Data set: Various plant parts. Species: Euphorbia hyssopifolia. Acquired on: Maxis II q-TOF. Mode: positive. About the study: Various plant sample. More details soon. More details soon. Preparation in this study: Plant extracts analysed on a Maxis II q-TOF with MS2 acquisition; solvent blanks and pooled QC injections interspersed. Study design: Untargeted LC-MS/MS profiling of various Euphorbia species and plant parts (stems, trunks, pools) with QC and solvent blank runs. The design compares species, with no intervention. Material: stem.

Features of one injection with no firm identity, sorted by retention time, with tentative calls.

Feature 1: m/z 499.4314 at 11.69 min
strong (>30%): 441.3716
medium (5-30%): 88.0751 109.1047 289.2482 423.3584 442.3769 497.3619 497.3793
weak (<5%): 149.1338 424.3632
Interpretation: Best ion formula, uncertain: C32H55N2O2+. Another ion of the same compound would help confirm this.
Assigned peaks: 88.0751 = C4H10NO+; 423.3584 = C30H47O+ (loss of C2H8N2O); 441.3716 = C30H49O2+ (loss of C2H6N2)

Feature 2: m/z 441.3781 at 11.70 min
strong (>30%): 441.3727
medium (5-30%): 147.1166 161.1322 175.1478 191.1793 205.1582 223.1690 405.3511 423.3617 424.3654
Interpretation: Ion C30H49O2+, likely [M+H]+ of C30H48O2; structure open. This scan alone may not settle the call.
Assigned peaks: 161.1322 = C12H17+; 175.1478 = C13H19+; 191.1793 = C14H23+; 205.1582 = C14H21O+; 223.1690 = C14H23O2+; 405.3511 = C30H45+ (loss of 2 H2O); 423.3617 = C30H47O+ (loss of H2O); 441.3727 = C30H49O2+ precursor

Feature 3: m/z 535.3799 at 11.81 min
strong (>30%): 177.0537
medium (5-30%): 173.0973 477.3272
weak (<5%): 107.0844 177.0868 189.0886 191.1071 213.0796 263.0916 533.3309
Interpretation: Best ion formula, uncertain: C30H51N2O6+. This scan alone may not settle the call.
Assigned peaks: 173.0973 = C12H13O+; 177.0537 = C10H9O3+; 177.0868 = C6H13N2O4+; 191.1071 = C12H15O2+; 477.3272 = C27H45N2O5+ (loss of C3H6O)
